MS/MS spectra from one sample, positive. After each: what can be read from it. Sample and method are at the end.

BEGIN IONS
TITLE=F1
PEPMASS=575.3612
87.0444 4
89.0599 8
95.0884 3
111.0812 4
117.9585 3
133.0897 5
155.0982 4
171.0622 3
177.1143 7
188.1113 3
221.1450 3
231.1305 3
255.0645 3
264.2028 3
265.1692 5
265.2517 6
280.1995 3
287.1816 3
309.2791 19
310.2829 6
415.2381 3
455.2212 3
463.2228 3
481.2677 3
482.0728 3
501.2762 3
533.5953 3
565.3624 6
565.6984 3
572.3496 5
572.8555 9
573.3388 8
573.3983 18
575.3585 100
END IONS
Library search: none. No confident formula. Fragments with one fitting formula: 89.0599 C4H9O2+, 87.0444 C4H7O2+. Often a marker: 89.0599 (polyethylene glycol unit); isomers are possible. Retention time: 7.1 min.

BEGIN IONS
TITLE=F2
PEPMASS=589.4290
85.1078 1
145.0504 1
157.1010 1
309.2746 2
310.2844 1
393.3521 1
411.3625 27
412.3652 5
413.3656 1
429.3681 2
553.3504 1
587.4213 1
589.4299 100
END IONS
Best ion formula, uncertain: C30H62NaO9+. Another ion of the same compound would help confirm this. Retention time: 7.1 min.

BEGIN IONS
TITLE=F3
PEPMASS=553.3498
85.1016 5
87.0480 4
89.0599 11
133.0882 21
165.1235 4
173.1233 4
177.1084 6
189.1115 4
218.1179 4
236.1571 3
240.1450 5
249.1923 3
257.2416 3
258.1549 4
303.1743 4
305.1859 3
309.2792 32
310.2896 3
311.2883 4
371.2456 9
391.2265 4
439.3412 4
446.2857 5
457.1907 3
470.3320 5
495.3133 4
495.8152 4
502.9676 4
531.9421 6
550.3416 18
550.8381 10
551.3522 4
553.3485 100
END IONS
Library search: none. No confident formula. Fragments with one fitting formula: 165.1235 C6H17N2O3+, 89.0599 C4H9O2+, 85.1016 C6H13+. Often a marker: 89.0599 (polyethylene glycol unit); isomers are possible. Retention time: 7.1 min.
